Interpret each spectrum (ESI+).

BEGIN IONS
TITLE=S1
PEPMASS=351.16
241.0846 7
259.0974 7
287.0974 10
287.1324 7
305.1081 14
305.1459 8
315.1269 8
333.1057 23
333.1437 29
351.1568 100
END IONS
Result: No confident match or formula. RT 161 s.

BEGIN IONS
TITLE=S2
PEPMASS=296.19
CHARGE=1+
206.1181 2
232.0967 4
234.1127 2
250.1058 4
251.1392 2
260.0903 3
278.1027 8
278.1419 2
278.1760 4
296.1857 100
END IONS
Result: Not annotated. RT 161 s.

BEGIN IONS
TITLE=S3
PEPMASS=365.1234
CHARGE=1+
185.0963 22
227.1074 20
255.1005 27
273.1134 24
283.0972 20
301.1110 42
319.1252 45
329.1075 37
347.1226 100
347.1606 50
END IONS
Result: No confident match or formula. RT 163 s.

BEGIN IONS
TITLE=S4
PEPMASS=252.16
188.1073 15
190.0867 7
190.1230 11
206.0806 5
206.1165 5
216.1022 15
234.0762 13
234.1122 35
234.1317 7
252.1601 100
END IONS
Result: Unassigned. RT 164 s.

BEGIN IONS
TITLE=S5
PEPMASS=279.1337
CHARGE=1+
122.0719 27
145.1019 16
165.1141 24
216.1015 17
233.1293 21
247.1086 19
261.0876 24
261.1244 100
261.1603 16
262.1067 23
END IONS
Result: Low-mass fragments fit 145.1019 C11H13+. RT 164 s.

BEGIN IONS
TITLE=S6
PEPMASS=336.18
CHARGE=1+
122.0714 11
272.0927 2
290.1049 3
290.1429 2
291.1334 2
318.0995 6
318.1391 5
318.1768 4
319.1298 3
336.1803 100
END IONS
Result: Low-mass fragments fit 122.0714 C6H8N3+. RT 166 s.

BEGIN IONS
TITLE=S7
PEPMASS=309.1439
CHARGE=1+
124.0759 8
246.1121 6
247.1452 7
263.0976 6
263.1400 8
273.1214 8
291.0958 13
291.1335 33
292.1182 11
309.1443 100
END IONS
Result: Low-mass fragments fit 124.0759 C7H10NO+. RT 166 s.

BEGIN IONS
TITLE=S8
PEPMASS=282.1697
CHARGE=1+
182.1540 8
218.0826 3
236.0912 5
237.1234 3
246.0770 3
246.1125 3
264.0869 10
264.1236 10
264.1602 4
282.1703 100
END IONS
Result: No confident match or formula. RT 166 s.

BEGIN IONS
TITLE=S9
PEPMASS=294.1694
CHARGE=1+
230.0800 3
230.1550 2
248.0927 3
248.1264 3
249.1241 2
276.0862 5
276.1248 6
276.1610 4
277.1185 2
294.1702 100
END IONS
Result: No confident match or formula. RT 167 s.

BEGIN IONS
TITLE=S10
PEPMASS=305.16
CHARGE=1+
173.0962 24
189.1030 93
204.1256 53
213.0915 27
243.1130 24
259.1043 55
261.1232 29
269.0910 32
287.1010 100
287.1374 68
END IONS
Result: Unassigned. RT 168 s.

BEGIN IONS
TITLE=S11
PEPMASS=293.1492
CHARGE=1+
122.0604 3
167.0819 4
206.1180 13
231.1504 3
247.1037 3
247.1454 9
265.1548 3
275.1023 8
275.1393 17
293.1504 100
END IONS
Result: Low-mass fragments fit 167.0819 C8H11N2O2+, 122.0604 C7H8NO+. RT 169 s.

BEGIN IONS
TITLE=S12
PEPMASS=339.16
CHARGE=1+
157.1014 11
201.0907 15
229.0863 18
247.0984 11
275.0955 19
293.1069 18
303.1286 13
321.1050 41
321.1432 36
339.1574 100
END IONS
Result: Reads as calcium adduct ion (CaC18H28O2Na+). RT 169 s.

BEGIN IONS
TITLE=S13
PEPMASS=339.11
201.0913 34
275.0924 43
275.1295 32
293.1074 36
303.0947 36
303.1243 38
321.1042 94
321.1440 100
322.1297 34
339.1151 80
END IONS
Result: Reads as calcium adduct ion (CaC14H20N4O2Na+). RT 170 s.

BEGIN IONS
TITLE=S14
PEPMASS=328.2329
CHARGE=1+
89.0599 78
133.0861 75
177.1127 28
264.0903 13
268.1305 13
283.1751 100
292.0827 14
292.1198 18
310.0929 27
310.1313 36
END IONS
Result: Low-mass fragments fit 89.0599 C4H9O2+. Possible markers: 89.0599 (polyethylene glycol unit). RT 170 s.

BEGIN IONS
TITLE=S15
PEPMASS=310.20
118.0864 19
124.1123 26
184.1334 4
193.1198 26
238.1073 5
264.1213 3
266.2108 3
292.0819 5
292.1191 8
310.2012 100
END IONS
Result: Low-mass fragments fit 124.1123 C8H14N+, 118.0864 C5H12NO2+. RT 172 s.

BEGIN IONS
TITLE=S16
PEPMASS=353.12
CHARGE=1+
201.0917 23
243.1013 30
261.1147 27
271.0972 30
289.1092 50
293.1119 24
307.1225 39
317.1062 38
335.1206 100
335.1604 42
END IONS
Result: Reads as calcium adduct ion (CaC15H25N2O3S+). RT 172 s.

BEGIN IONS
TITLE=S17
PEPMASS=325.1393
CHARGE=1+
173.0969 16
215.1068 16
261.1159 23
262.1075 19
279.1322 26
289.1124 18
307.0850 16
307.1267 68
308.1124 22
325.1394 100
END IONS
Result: Unassigned. RT 173 s.

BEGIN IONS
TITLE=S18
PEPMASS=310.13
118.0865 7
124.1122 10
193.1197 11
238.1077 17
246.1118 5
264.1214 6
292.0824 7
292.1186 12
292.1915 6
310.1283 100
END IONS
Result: Low-mass fragments fit 124.1122 C8H14N+, 118.0865 C5H12NO2+. RT 173 s.

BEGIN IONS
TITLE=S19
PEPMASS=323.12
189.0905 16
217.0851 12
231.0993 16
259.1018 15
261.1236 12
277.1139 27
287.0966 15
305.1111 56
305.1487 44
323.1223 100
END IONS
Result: No annotation. RT 174 s.

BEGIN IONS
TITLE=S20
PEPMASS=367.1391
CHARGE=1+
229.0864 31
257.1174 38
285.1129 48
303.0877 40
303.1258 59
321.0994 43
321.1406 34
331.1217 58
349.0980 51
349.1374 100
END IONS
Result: No annotation. RT 175 s.

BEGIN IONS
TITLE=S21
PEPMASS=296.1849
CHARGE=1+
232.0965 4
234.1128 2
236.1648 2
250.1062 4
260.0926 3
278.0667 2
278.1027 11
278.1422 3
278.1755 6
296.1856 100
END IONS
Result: No annotation. RT 175 s.

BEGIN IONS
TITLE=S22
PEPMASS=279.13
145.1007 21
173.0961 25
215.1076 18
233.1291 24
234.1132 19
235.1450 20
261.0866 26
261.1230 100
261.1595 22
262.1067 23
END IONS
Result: No annotation. RT 176 s.

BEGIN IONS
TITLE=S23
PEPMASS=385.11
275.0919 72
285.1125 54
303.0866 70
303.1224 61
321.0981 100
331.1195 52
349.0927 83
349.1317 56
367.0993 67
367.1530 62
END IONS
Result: Reads as calcium adduct ion (CaC15H25N2O5S+). RT 176 s.

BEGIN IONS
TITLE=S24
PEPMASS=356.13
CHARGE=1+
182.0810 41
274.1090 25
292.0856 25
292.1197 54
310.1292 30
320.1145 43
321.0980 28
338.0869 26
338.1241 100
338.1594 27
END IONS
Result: No annotation. RT 178 s.

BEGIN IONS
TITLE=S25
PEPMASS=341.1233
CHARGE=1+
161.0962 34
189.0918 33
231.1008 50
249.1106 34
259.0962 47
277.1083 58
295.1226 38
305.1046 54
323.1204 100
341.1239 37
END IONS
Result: Unknown. RT 178 s.

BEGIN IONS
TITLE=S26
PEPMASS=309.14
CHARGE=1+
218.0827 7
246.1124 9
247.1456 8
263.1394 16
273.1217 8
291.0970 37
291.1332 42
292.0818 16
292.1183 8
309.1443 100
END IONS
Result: Unassigned. RT 178 s.

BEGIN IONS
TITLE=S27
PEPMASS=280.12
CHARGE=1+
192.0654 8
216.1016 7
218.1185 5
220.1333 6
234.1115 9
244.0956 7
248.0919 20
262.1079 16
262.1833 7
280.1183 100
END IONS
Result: Unassigned. RT 179 s.

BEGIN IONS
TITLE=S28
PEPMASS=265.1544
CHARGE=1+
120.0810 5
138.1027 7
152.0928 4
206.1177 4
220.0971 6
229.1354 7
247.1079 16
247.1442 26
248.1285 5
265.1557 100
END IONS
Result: Low-mass fragments fit 120.0810 C8H10N+. Possible markers: 120.0810 (phenylalanine immonium). RT 179 s.

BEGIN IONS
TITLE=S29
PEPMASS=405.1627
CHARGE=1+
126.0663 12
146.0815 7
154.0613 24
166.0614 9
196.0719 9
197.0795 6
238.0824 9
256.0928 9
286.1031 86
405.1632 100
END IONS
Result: Low-mass fragments fit 154.0613 C6H8N3O2+, 146.0815 C6H12NO3+, 126.0663 C5H8N3O+. RT 180 s.

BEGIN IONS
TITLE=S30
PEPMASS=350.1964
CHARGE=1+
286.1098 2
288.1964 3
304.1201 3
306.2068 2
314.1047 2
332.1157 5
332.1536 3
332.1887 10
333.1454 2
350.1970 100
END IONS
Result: Unknown. RT 181 s.

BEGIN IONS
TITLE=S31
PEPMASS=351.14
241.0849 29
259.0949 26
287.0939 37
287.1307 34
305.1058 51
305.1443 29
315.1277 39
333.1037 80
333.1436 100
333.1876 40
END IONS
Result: Reads as calcium adduct ion (CaC18H28O2Cl+). RT 182 s.

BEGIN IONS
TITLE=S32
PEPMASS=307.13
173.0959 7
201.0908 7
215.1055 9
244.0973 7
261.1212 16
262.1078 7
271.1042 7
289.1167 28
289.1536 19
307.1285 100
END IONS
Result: No confident match or formula. RT 182 s.

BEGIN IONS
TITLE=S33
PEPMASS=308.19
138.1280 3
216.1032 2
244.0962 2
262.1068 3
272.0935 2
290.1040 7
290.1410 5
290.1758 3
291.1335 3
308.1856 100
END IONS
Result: Low-mass fragments fit 138.1280 C9H16N+. RT 183 s.

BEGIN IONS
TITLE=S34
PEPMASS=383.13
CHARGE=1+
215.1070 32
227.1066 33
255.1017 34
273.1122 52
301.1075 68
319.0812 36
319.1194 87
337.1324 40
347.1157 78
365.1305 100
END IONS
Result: Reads as calcium adduct ion (CaC18H28O4Cl+). RT 184 s.

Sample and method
Source given for the study: environmental samples
Instrument: Q Exactive
Preparation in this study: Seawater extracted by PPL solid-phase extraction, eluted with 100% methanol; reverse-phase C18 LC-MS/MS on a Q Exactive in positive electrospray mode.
Sample: material: seawater dissolved organic matter; extract: PPL solid-phase extraction, methanol elution; method: C18 reverse phase, positive ESI, Q Exactive; latitude and longitude as deposited: 34.85 N, 121.51 W
Dataset: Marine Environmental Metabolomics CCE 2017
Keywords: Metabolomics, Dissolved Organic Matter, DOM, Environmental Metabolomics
